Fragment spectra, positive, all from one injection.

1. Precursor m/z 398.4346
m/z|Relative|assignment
89.060|25|
121.065|25|
156.175|27|
184.206|45|C12H26N+
240.269|23|
254.285|509|C17H36N+
255.288|79|
258.279|40|
268.301|38|
282.316|1000|C19H40N+
283.319|189|
284.323|21|
286.311|78|C18H40NO+
287.315|16|
380.426|109|C26H54N+ (H2O lost)
381.429|35|
396.457|50|
398.436|809|C26H56NO+ (precursor)
-> [M]+ of C26H56NO; a weak lead is decyl-hydroxy-dioctylazanium, CCCCCCCCCC[N+](O)(CCCCCCCC)CCCCCCCC or something close to it. Confidence 0.63. Eluted at 1573 s.
Chance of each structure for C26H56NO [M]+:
decyl-hydroxy-dioctylazanium, CCCCCCCCCC[N+](O)(CCCCCCCC)CCCCCCCC 0.63
none of these 0.37

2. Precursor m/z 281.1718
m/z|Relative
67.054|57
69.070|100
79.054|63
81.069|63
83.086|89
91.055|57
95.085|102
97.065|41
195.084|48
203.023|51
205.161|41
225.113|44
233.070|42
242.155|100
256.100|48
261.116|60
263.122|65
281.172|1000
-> Best ion formula, uncertain: C14H26NaO4+. This spectrum alone may not be enough to confirm it. Eluted at 1498 s.

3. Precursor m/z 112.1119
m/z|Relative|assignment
55.980|16|
56.965|22|
58.065|135|C3H8N+ (C4H6 lost)
68.049|97|C4H6N+ (C3H8 lost)
70.065|387|C4H8N+ (C3H6 lost)
71.071|28|
72.937|32|
79.055|56|
81.070|80|C6H9+ (CH5N lost)
82.064|48|C5H8N+ (C2H6 lost)
83.072|31|
84.081|77|C5H10N+ (C2H4 lost)
90.947|17|
96.081|19|C6H10N+ (CH4 lost)
97.088|41|
99.949|28|
108.959|19|
112.112|1000|C7H14N+ (precursor)
-> Likely formula C7H13N ([M+H]+, ion C7H14N+). Confidence 0.86. Eluted at 1429 s.

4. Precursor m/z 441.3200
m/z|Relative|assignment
71.086|458|C5H11+
85.101|320|C6H13+
87.044|81|C4H7O2+
88.076|76|
89.060|1000|
93.070|83|C7H9+
121.065|836|C8H9O+
122.069|114|
133.086|268|
147.081|66|C10H11O+
165.092|201|C10H13O2+
209.117|74|C12H17O3+
211.087|276|
226.217|68|
247.206|611|C17H27O+
248.209|66|
291.233|193|C19H31O2+
441.320|125|C25H45O6+ (precursor)
-> [M+H]+ of C25H44O6; a weak lead is CCCCCCCCCc1ccc(OCCOCCOCCOCCOCCO)cc1 or something close to it. A better scan would help confirm this. Confidence 0.52. Eluted at 1559 s.
Chance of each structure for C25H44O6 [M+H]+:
CCCCCCCCCc1ccc(OCCOCCOCCOCCOCCO)cc1 0.25
CCCCCCC(C)(C)c1ccc(OCCOCCOCCOCCOCCO)cc1 0.12
none of these 0.63

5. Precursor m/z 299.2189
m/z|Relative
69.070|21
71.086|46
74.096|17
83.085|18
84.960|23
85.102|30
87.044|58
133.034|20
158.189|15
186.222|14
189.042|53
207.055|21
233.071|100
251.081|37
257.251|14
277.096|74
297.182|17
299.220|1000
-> Small ions: 87.044 C4H7O2+, 85.102 C6H13+, 83.085 C6H11+, 74.096 C4H12N+, 71.086 C5H11+, 69.070 C5H9+. No formula scored well. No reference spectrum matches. Eluted at 1304 s.

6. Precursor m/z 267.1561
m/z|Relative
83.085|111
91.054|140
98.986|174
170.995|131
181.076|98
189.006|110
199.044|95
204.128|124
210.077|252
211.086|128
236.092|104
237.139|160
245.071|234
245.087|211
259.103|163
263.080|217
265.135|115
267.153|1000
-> No formula scored well. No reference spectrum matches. Eluted at 1441 s.

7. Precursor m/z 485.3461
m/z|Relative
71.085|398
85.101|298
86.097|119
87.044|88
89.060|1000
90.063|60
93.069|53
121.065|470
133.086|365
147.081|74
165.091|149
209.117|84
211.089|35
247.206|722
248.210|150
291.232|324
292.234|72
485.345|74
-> Small ions: 133.086 C6H13O3+, 121.065 C8H9O+, 93.069 C7H9+, 89.060 C4H9O2+, 87.044 C4H7O2+, 86.097 C5H12N+, 85.101 C6H13+, 71.085 C5H11+. No formula scored well. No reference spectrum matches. Eluted at 1549 s.

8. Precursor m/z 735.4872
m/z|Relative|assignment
86.096|88|
87.044|219|C4H7O2+
89.060|903|C4H9O2+
121.065|66|C8H9O+
131.070|96|C6H11O3+
133.086|602|C6H13O3+
147.080|63|C10H11O+
165.091|97|C10H13O2+
177.113|108|C8H17O4+
191.107|96|C12H15O2+
209.118|93|C12H17O3+
233.191|580|C16H25O+
234.193|99|
259.207|132|C18H27O+
275.237|65|C19H31O+
277.217|1000|C18H29O2+
278.220|208|
321.244|77|C20H33O3+
-> [M+H]+ of C38H70O13; a weak lead is CCCCCCCCc1ccc(OCCOCCOCCOCCOCCOCCOCCOCCOCCOCCOCCOCCO)cc1 or something close to it. Confidence 0.51. Eluted at 1389 s.
Chance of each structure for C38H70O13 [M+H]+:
CC(C)(C)CC(C)(C)c1ccc(OCCOCCOCCOCCOCCOCCOCCOCCOCCOCCOCCOCCO)cc1 0.30
CCCCCCCCc1ccc(OCCOCCOCCOCCOCCOCCOCCOCCOCCOCCOCCOCCO)cc1 0.16
none of these 0.54

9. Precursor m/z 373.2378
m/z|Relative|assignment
98.034|51|
111.042|28|
127.037|28|
155.068|72|C6H12NaO3+
204.043|290|
205.051|1000|
206.054|82|
207.047|42|
324.327|18|
373.239|270|C18H38NaO4S+ (precursor)
-> Best ion formula, uncertain: C18H38NaO4S+. Confidence 0.68. Eluted at 1297 s.
Chance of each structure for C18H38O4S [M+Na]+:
CCCCCCCCCCCCS(=O)CCOCCOCCO (in silico) 0.13
none of these 0.87

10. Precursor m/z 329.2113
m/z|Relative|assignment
77.006|30|
83.010|57|C2H4NaO2+
86.096|16|
111.042|52|C4H8NaO2+
160.017|262|
161.025|1000|
162.012|11|
162.028|54|
163.020|52|
173.092|17|
176.990|44|
195.000|21|
275.136|12|
289.151|22|
301.151|18|
307.231|38|
310.311|22|
329.213|710|C16H34NaO3S+ (precursor)
-> [M+Na]+ of C16H34O3S; a weak lead is 2-(2-dodecylsulfinylethoxy)ethanol, CCCCCCCCCCCCS(=O)CCOCCO or something close to it. Confidence 0.63. Eluted at 1308 s.
Chance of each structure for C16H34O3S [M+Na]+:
2-(2-dodecylsulfinylethoxy)ethanol, CCCCCCCCCCCCS(=O)CCOCCO 0.63
none of these 0.37

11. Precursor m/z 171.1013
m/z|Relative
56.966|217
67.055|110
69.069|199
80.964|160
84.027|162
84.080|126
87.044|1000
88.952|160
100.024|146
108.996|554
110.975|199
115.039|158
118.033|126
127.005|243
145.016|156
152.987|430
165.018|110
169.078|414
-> Precursor loses C4H8 to 115.039. Small ions: 115.039 C5H7O3+, 87.044 C4H7O2+, 69.069 C5H9+, 67.055 C5H7+. No formula scored well. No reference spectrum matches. Eluted at 1444 s.

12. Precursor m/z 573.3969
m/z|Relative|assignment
71.086|275|C5H11+
85.101|190|C6H13+
87.044|99|C4H7O2+
89.060|1000|
90.064|47|
121.065|205|C8H9O+
133.086|325|
147.081|70|C10H11O+
165.091|117|C10H13O2+
177.112|57|
209.118|83|C12H17O3+
211.087|32|
247.206|671|C17H27O+
248.209|121|
256.227|31|
273.221|38|
291.232|536|C19H31O2+
292.236|91|
-> [M+H]+ of C31H56O9; a weak lead is CCCCCCCCCc1ccc(OCCOCCOCCOCCOCCOCCOCCOCCO)cc1 or something close to it. Class: Phenol ethers. Confidence 0.52. Eluted at 1536 s.
Chance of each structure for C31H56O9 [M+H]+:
CCCCCCCCCc1ccc(OCCOCCOCCOCCOCCOCCOCCOCCO)cc1 0.25
CCCCCCC(C)(C)c1ccc(OCCOCCOCCOCCOCCOCCOCCOCCO)cc1 0.06
CCC(C)CCC(CC)c1ccc(OCCOCCOCCOCCOCCOCCOCCOCCO)cc1 0.03
none of these 0.66

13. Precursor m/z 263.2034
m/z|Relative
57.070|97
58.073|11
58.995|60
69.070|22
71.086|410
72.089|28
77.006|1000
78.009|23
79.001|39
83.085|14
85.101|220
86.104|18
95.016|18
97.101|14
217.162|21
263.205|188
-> Small ions: 85.101 C6H13+, 71.086 C5H11+, 57.070 C4H9+. Formula candidates: C14H31O2S+ 0.35. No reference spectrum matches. Eluted at 1314 s.

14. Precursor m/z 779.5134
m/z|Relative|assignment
87.044|264|C4H7O2+
89.060|964|C4H9O2+
121.065|77|C8H9O+
131.071|103|C6H11O3+
133.086|638|C6H13O3+
134.089|72|
165.091|88|C10H13O2+
177.113|156|C8H17O4+
191.107|79|C12H15O2+
209.117|80|C12H17O3+
221.138|72|C10H21O5+
233.191|581|C16H25O+
234.194|96|
259.206|171|C18H27O+
275.238|82|C19H31O+
277.217|1000|C18H29O2+
278.221|193|
321.243|85|C20H33O3+
-> Tentatively Triton X-100.13, CC(C)(C)CC(C)(C)c1ccc(OCCOCCOCCOCCOCCOCCOCCOCCOCCOCCOCCOCCOCCO)cc1 (C40H74O14, [M+H]+). Confidence 0.50. Eluted at 1384 s.
Chance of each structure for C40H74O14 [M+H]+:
Triton X-100.13, CC(C)(C)CC(C)(C)c1ccc(OCCOCCOCCOCCOCCOCCOCCOCCOCCOCCOCCOCCOCCO)cc1 0.50
CCCCCCCCc1ccc(OCCOCCOCCOCCOCCOCCOCCOCCOCCOCCOCCOCCOCCO)cc1 0.05
none of these 0.45

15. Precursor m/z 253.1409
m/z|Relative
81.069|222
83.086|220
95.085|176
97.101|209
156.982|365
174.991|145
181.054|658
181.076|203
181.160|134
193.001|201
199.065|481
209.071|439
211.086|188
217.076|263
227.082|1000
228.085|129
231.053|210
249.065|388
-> Small ions: 97.101 C7H13+, 95.085 C7H11+, 83.086 C6H11+, 81.069 C6H9+. No formula scored well. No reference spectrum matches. Eluted at 1379 s.

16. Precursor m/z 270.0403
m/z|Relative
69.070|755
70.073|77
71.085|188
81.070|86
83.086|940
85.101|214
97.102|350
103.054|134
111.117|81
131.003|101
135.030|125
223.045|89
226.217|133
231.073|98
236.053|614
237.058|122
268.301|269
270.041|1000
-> Best ion formula, uncertain: C15H12NS2+. Another ion of the same compound would help confirm this. Eluted at 1286 s.

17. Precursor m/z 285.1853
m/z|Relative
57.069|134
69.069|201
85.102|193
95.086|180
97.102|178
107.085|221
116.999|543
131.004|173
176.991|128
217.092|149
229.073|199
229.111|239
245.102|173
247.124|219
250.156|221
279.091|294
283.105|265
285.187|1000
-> Small ions: 97.102 C7H13+, 95.086 C7H11+, 85.102 C6H13+, 69.069 C5H9+, 57.069 C4H9+. No formula scored well. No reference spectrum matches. Eluted at 1314 s.

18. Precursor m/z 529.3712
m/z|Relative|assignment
57.070|33|
71.085|415|C5H11+
85.101|318|C6H13+
87.044|98|C4H7O2+
89.060|1000|
90.063|46|
121.065|320|C8H9O+
133.086|361|
147.081|83|C10H11O+
165.091|135|C10H13O2+
177.112|47|
191.143|30|
209.118|88|C12H17O3+
211.089|44|
247.206|885|C17H27O+
248.209|144|
291.232|428|C19H31O2+
292.236|119|
-> Likely formula C29H52O8 ([M+H]+, ion C29H53O8+). Confidence 0.96. Eluted at 1539 s.
Chance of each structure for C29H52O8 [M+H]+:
CCCCCCCCCc1ccc(OCCOCCOCCOCCOCCOCCOCCO)cc1 0.22
CCCCCCC(C)(C)c1ccc(OCCOCCOCCOCCOCCOCCOCCO)cc1 0.15
none of these 0.63

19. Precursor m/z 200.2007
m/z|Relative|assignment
57.070|37|C4H9+
69.070|25|C5H9+
71.049|34|C4H7O+
71.086|95|C5H11+
74.060|151|C3H8NO+
83.086|51|C6H11+
84.960|25|
85.065|31|C5H9O+
88.076|532|C4H10NO+
89.079|36|
95.086|37|C7H11+
97.101|27|C7H13+
102.091|233|C5H12NO+ (C7H14 lost)
116.107|86|C6H14NO+ (C6H12 lost)
143.086|37|
157.102|25|
183.116|26|
200.202|1000|C12H26NO+ (precursor)
-> Likely Dodecanamide, CCCCCCCCCCCC(N)=O or a close isomer (C12H25NO, [M+H]+). Confidence 0.79. Eluted at 1363 s.
Chance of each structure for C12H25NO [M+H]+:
Dodecanamide, CCCCCCCCCCCC(N)=O 0.79
none of these 0.21

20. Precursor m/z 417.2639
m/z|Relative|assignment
83.011|14|
112.050|38|
142.060|48|
155.068|17|
171.063|14|
191.024|10|
199.095|229|C8H16NaO4+
200.098|16|
248.069|275|
249.077|1000|C8H18NaO5S+
250.080|89|
251.074|49|
417.265|274|C20H42NaO5S+ (precursor)
-> Likely formula C20H42O5S ([M+Na]+, ion C20H42NaO5S+). Confidence 0.81. Eluted at 1291 s.
Chance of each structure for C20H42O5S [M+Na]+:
CCCCCCCCCCCC[S+]([O-])CCOCCOCCOCCO (in silico) 0.14
none of these 0.86

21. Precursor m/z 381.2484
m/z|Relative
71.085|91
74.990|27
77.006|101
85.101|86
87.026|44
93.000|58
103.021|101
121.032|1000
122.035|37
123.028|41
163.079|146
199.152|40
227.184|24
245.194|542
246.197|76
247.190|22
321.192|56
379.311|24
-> Small ions: 85.101 C6H13+, 71.085 C5H11+. Formula candidates: C19H41O3S2+ 0.44. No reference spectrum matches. Eluted at 1437 s.

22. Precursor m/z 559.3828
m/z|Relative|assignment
57.070|47|C4H9+
87.044|129|C4H7O2+
89.060|1000|C4H9O2+
90.064|47|
121.065|253|C8H9O+
133.086|468|C6H13O3+
147.081|109|C10H11O+
149.097|40|
165.091|151|C10H13O2+
177.112|53|C8H17O4+
193.124|23|
209.118|105|C12H17O3+
233.190|796|C16H25O+
234.194|136|
259.207|30|
275.238|36|
277.217|764|C18H29O2+
278.220|143|
-> Tentatively Anapoe-X-114, CC(C)(C)CC(C)(C)c1ccc(OCCOCCOCCOCCOCCOCCOCCOCCO)cc1 (C30H54O9, [M+H]+). Class: Benzene and substituted derivatives. Confidence 0.68. Eluted at 1422 s.
Chance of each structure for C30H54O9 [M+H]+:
Anapoe-X-114, CC(C)(C)CC(C)(C)c1ccc(OCCOCCOCCOCCOCCOCCOCCOCCO)cc1 0.68
none of these 0.32

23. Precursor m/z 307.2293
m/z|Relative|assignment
57.070|43|C4H9+
58.995|31|
62.990|60|CH3OS+
69.070|58|C5H9+
71.086|210|C5H11+
77.006|1000|C2H5OS+
79.001|42|
83.086|51|C6H11+
85.101|142|C6H13+
89.060|40|
97.102|46|C7H13+
217.163|339|C12H25OS+ (C4H10O2 lost)
218.166|52|
235.173|58|C12H27O2S+ (C4H8O lost)
245.194|87|C14H29OS+ (C2H6O2 lost)
263.204|59|C14H31O2S+ (C2H4O lost)
289.220|43|C16H33O2S+ (H2O lost)
307.231|544|C16H35O3S+ (precursor)
-> [M+H]+ of C16H34O3S; a weak lead is 2-(2-dodecylsulfinylethoxy)ethanol, CCCCCCCCCCCCS(=O)CCOCCO or something close to it. Confidence 0.52. Eluted at 1311 s.
Chance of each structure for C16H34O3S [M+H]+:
2-(2-dodecylsulfinylethoxy)ethanol, CCCCCCCCCCCCS(=O)CCOCCO 0.46
none of these 0.54

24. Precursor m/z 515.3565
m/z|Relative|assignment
57.070|54|C4H9+
87.044|102|C4H7O2+
89.060|1000|
90.063|36|
121.065|407|C8H9O+
122.068|30|
133.086|379|
147.080|101|C10H11O+
149.097|37|
165.092|160|C10H13O2+
177.112|43|
177.128|26|
209.117|103|C12H17O3+
233.190|855|C16H25O+
234.193|128|
259.206|25|
277.217|613|C18H29O2+
278.220|140|
-> [M+H]+ of C28H50O8, probably CC(C)(C)CC(C)(C)c1ccc(OCCOCCOCCOCCOCCOCCOCCO)cc1. Confidence 0.70. Eluted at 1430 s.
Chance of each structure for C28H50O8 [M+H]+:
CC(C)(C)CC(C)(C)c1ccc(OCCOCCOCCOCCOCCOCCOCCO)cc1 0.70
none of these 0.30

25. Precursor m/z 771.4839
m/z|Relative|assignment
86.096|8|C5H12N+
256.226|7|
284.221|7|
768.347|7|
769.354|5|
771.487|1000|C41H67N6O6S+ (precursor)
-> [M+H]+ of C41H66N6O6S; a weak lead is CCC(C)C(C(CC(=O)N1CCCC1C(OC)C(C)C(=O)NC(Cc1ccccc1)c1nccs1)OC)N(C)C(=O)C(NC(=O)C(NC)C(C)C)C(C)C or something close to it. Confidence 0.50. Eluted at 1491 s.

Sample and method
Source: Pseudomonas fluorescens
Acquired on: maXis
Preparation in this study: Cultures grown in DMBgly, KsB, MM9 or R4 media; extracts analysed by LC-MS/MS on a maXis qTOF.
Strain: Pf0-1 LK194 Gac+
Medium: DMBgly
Data set: Dataset Creation from GNPS Molcular Networking - Pseudomonas, streptomycetes, and Nocardia spp.
